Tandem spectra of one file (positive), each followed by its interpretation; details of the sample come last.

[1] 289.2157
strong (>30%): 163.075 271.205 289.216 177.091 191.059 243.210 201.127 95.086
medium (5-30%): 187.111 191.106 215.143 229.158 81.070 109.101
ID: Fragments with one fitting formula: 109.101 C8H13+, 95.086 C7H11+. tR 47.8 min.

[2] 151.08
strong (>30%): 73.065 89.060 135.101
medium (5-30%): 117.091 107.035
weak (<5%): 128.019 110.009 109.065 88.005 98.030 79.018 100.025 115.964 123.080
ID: Fragments with one fitting formula: 117.091 C6H13O2+, 89.060 C4H9O2+. Often a marker: 89.060 (polyethylene glycol unit); isomers are possible. tR 47.9 min.

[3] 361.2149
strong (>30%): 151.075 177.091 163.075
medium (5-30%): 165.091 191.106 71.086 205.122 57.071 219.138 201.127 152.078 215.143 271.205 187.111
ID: Reads as calcium adduct ion (CaC16H35NO5+). (p = 0.53). tR 47.9 min.

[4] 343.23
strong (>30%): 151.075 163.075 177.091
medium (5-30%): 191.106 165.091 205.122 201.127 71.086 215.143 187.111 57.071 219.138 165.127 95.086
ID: Fragments with one fitting formula: 165.127 C11H17O+, 95.086 C7H11+. tR 47.9 min.

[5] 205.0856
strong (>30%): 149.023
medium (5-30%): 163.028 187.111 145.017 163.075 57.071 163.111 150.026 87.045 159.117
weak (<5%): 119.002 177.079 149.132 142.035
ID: No annotation. tR 48.0 min.

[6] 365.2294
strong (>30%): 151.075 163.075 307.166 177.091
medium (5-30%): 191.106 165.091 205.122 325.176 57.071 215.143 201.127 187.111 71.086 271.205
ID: Reads as calcium adduct ion (CaC16H39NO3S+). (p = 0.52). tR 48.0 min.

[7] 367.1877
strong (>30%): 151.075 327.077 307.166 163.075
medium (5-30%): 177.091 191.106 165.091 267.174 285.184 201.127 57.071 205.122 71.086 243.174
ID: Fragments with one fitting formula: 165.091 C10H13O2+, 151.075 C9H11O2+. tR 48.0 min.

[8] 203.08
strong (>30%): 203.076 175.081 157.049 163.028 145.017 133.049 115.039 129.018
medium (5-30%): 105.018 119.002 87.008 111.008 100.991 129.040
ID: Fragments with one fitting formula: 157.049 C7H9O4+, 133.049 C5H9O4+, 129.018 C5H5O4+. tR 48.0 min.

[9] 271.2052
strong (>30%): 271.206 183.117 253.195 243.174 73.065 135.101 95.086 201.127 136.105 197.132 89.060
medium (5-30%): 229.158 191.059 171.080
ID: No annotation. tR 48.0 min.

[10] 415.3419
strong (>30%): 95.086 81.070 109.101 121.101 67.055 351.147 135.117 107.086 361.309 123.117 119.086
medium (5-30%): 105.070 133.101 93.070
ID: Fragments with one fitting formula: 135.117 C10H15+, 133.101 C10H13+, 123.117 C9H15+, 121.101 C9H13+, 119.086 C9H11+, 109.101 C8H13+, 107.086 C8H11+, 105.070 C8H9+, 95.086 C7H11+, 93.070 C7H9+. tR 48.1 min.

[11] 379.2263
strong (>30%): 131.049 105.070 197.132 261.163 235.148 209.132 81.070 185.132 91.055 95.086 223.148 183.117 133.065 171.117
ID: Fragments with one fitting formula: 171.117 C13H15+, 105.070 C8H9+, 95.086 C7H11+. tR 48.1 min.

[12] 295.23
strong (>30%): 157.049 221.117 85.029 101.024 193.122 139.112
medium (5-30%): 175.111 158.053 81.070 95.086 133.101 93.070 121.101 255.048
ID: No confident match or formula. tR 48.1 min.

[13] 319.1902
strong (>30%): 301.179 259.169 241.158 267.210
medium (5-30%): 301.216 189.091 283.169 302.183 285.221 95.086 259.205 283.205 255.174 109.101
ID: Fragments with one fitting formula: 109.101 C8H13+. tR 48.1 min.

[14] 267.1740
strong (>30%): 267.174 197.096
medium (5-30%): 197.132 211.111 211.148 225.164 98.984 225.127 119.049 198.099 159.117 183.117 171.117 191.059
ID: Fragments with one fitting formula: 171.117 C13H15+, 159.117 C12H15+. tR 48.1 min.

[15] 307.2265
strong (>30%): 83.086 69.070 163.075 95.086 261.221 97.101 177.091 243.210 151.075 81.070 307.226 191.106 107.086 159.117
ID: Fragments with one fitting formula: 159.117 C12H15+, 151.075 C9H11O2+, 107.086 C8H11+, 97.101 C7H13+, 95.086 C7H11+. tR 48.1 min.

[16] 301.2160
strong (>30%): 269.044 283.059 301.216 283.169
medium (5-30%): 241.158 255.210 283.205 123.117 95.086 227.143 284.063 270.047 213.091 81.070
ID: Fragments with one fitting formula: 123.117 C9H15+, 95.086 C7H11+. tR 48.2 min.

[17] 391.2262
strong (>30%): 149.023
medium (5-30%): 285.184 267.174 71.086 150.026
weak (<5%): 243.174 286.188 57.071 268.177 223.148 225.163 183.117 105.070 249.163
ID: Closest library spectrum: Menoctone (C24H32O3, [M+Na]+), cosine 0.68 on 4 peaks; too weak to name it. tR 48.2 min.

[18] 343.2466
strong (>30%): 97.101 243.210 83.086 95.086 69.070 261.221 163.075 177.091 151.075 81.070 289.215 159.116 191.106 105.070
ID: Fragments with one fitting formula: 159.116 C12H15+, 105.070 C8H9+, 97.101 C7H13+, 95.086 C7H11+. tR 48.2 min.

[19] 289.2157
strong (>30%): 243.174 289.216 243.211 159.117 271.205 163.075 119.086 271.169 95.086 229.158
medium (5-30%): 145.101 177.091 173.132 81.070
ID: Fragments with one fitting formula: 173.132 C13H17+, 159.117 C12H15+, 145.101 C11H13+, 119.086 C9H11+. tR 48.2 min.

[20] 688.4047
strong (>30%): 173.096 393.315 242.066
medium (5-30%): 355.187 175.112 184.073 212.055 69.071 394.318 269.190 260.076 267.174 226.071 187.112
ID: Unassigned. tR 48.2 min.

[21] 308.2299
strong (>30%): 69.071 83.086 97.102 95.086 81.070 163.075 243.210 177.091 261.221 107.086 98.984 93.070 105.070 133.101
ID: Fragments with one fitting formula: 107.086 C8H11+, 105.070 C8H9+, 97.102 C7H13+. tR 48.2 min.

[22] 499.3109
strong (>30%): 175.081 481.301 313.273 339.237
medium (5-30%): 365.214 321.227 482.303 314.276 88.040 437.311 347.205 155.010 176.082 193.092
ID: Fragments with one fitting formula: 88.040 C3H6NO2+. tR 48.3 min.

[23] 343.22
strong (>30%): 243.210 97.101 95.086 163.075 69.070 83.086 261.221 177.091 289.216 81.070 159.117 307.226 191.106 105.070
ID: Fragments with one fitting formula: 159.117 C12H15+, 105.070 C8H9+, 97.101 C7H13+, 95.086 C7H11+. tR 48.3 min.

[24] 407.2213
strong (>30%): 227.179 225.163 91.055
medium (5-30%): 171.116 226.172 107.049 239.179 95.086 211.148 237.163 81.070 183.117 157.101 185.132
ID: Fragments with one fitting formula: 171.116 C13H15+, 157.101 C12H13+, 107.049 C7H7O+, 95.086 C7H11+, 91.055 C7H7+. Often a marker: 91.055 (benzyl or tropylium); isomers are possible. tR 48.3 min.

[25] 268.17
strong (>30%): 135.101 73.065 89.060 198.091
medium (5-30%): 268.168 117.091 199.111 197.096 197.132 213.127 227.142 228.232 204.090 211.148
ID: Fragments with one fitting formula: 135.101 C6H15O3+, 117.091 C6H13O2+, 89.060 C4H9O2+. Often a marker: 89.060 (polyethylene glycol unit); isomers are possible. tR 48.3 min.

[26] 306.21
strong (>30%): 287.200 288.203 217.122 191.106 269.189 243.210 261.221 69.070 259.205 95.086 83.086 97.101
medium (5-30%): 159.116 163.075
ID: Fragments with one fitting formula: 97.101 C7H13+, 95.086 C7H11+. tR 48.3 min.

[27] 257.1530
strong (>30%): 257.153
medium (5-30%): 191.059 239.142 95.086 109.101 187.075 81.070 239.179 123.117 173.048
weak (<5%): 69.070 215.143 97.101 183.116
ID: Fragments with one fitting formula: 123.117 C9H15+, 109.101 C8H13+, 97.101 C7H13+, 95.086 C7H11+. tR 48.3 min.

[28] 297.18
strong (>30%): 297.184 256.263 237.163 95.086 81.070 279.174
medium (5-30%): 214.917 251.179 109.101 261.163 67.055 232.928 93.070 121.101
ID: Fragments with one fitting formula: 121.101 C9H13+, 109.101 C8H13+, 95.086 C7H11+, 93.070 C7H9+. tR 48.3 min.

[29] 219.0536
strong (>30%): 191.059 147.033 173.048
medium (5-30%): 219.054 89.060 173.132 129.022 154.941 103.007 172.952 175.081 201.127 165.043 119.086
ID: Unassigned. tR 48.4 min.

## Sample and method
Organism or sample type: Aspergillus wentii
Acquired on: Q Exactive
Study: FAC-MS A terreus
Keywords: FAC-MS
